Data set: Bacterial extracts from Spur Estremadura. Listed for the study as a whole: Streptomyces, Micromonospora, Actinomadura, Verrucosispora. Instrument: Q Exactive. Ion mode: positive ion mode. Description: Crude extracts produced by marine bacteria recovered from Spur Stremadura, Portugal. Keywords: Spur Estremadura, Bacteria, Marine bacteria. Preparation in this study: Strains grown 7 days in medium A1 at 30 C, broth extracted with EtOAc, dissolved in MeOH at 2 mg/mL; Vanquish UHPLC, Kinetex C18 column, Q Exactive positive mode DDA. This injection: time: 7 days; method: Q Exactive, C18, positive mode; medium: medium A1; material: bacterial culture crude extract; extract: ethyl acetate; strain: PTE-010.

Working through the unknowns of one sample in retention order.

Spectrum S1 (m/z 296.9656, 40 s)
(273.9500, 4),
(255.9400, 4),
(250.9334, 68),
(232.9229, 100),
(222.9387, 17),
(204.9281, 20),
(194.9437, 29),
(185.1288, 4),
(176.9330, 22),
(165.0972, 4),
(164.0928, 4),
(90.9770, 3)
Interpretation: Likely inorganic or metal-containing ion.

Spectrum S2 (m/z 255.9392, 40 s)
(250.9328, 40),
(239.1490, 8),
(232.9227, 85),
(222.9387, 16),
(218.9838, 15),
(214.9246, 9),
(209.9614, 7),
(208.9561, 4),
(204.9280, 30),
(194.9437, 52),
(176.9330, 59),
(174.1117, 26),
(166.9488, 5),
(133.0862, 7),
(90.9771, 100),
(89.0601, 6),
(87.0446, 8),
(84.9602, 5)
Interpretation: Likely inorganic or metal-containing ion.

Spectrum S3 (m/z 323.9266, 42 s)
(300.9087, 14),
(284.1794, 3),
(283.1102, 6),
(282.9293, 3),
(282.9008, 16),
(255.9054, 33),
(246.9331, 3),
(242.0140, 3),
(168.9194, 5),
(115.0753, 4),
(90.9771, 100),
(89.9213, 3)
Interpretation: Likely inorganic or metal-containing ion.

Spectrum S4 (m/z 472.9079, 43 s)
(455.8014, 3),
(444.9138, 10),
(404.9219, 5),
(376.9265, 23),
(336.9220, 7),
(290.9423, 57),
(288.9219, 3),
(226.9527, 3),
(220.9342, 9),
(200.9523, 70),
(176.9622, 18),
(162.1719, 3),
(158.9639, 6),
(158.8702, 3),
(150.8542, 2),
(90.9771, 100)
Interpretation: Likely inorganic or metal-containing ion.

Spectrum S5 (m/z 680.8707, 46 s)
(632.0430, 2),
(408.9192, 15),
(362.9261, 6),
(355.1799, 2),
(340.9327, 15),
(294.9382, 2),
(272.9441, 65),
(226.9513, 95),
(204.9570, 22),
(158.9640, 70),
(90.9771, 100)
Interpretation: Likely inorganic or metal-containing ion.

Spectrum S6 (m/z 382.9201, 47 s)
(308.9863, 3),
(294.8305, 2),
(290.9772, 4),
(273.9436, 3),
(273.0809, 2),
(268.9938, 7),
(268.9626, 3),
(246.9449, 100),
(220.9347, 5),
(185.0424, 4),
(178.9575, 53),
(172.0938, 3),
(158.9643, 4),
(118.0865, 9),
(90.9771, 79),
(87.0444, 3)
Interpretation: Likely inorganic or metal-containing ion.

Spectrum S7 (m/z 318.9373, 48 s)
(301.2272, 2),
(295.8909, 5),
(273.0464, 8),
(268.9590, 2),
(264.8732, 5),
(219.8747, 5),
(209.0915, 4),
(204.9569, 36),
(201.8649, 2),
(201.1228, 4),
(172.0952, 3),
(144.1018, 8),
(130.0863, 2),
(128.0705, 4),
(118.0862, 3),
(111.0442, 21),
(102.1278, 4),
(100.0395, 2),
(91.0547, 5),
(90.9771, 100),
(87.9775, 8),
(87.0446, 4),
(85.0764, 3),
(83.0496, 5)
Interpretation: Likely inorganic or metal-containing ion. This scan alone may not settle the call.

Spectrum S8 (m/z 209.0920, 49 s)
(209.0918, 100) C10H13N2O3+ (precursor),
(191.0812, 5) C10H11N2O2+ (H2O lost),
(164.0737, 28),
(150.0548, 71) C8H8NO2+ (C2H5NO lost),
(122.0599, 3),
(100.0760, 82) C5H10NO+
Interpretation: Ion C10H13N2O3+, likely [M+H]+ of C10H12N2O3; structure open.

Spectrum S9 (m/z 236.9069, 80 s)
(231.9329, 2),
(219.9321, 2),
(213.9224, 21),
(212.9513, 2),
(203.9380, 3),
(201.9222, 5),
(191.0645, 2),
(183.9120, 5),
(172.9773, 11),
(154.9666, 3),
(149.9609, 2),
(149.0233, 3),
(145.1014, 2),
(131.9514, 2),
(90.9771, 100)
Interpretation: Likely inorganic or metal-containing ion.

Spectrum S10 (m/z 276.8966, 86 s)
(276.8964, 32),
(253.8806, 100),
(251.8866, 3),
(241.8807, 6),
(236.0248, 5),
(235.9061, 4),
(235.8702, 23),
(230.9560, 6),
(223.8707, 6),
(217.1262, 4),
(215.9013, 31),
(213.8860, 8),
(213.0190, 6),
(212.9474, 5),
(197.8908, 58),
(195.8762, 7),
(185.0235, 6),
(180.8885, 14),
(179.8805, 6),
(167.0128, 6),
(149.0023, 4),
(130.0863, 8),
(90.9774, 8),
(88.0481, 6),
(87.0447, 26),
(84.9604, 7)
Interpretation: Likely inorganic or metal-containing ion.

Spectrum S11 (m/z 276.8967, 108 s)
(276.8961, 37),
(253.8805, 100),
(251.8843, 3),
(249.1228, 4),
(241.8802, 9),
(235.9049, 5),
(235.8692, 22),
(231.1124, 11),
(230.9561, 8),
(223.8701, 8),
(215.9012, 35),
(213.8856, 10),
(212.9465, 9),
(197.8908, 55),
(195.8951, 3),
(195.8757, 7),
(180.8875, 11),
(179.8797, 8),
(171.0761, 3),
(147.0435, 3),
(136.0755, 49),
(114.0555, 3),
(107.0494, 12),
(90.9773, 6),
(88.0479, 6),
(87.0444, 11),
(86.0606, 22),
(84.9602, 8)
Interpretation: Likely inorganic or metal-containing ion.

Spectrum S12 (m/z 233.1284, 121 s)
(233.1283, 78) C13H17N2O2+ (precursor),
(188.0705, 100) C11H10NO2+ (C2H7N lost),
(160.0392, 39) C9H6NO2+ (C4H11N lost)
Interpretation: Ion C13H17N2O2+, likely [M+H]+ of C13H16N2O2; structure open.
Ranked candidates for C13H16N2O2 [M+H]+: 2-[3-(dimethylamino)propyl]isoindole-1,3-dione, CN(C)CCCN1C(=O)c2ccccc2C1=O: 0.48; 2-[3-(ethylamino)propyl]isoindole-1,3-dione, CCNCCCN1C(=O)c2ccccc2C1=O: 0.09; other: 0.43

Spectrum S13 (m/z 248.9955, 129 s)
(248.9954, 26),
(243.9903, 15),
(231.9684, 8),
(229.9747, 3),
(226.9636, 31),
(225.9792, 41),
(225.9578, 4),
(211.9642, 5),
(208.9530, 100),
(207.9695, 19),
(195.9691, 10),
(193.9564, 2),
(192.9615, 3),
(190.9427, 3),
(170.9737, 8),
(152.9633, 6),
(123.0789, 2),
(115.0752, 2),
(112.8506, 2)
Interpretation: Likely inorganic or metal-containing ion.

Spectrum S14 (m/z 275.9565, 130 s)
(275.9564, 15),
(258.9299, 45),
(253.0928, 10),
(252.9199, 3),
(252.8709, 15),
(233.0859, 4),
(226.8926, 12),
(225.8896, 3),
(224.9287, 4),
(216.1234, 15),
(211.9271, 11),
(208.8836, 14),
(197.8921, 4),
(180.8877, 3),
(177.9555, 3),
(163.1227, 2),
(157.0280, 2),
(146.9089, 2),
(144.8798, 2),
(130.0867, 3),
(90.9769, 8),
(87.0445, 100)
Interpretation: Neutral losses: NH3 to 258.9299. Ranked ion formulas (unconfirmed): C6H7KNO7S+ (score 0.94, explains 33%). If right, neutral C6H7NO7S, [M+K]+. Under C6H7KNO7S+: fragments: 258.9299 C6H4KO7S+, 211.9271 CH3KNO7S+, 87.0445 C4H7O2+. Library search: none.

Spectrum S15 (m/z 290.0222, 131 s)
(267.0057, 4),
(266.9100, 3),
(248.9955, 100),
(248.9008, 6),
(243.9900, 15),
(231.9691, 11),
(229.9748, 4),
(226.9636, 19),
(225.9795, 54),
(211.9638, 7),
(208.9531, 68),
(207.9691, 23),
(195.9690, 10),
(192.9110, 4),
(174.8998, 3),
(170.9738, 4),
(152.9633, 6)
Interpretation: Likely inorganic or metal-containing ion.

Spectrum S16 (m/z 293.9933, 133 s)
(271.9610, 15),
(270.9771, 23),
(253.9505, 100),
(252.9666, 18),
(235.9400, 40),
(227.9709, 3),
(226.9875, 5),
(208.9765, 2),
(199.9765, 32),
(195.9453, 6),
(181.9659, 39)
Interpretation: Likely inorganic or metal-containing ion.

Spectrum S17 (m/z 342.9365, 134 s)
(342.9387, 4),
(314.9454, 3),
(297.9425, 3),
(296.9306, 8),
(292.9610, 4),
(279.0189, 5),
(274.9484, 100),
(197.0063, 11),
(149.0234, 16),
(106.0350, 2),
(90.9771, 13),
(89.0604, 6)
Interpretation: By mass alone: 89.0604 C4H9O2+. Ranked ion formulas (unconfirmed): C13H9BrClO4+ (score 0.12, explains 54%). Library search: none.

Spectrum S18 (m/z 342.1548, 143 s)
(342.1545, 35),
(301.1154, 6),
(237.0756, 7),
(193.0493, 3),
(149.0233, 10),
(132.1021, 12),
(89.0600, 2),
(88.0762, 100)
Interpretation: Ranked ion formulas (unconfirmed): C16H24NO7+ (score 0.79, explains 91%). Under C16H24NO7+: fragments: 237.0756 C12H13O5+, 149.0233 C8H5O3+. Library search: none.

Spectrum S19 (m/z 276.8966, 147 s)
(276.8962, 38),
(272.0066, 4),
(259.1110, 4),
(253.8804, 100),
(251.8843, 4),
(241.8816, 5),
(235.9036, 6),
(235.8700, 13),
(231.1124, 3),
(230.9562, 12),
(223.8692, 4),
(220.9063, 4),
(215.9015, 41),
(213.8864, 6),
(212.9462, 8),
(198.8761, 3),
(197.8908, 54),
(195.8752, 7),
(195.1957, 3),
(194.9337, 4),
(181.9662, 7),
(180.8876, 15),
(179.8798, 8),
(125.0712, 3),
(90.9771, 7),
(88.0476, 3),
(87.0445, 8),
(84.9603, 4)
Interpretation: Likely inorganic or metal-containing ion.
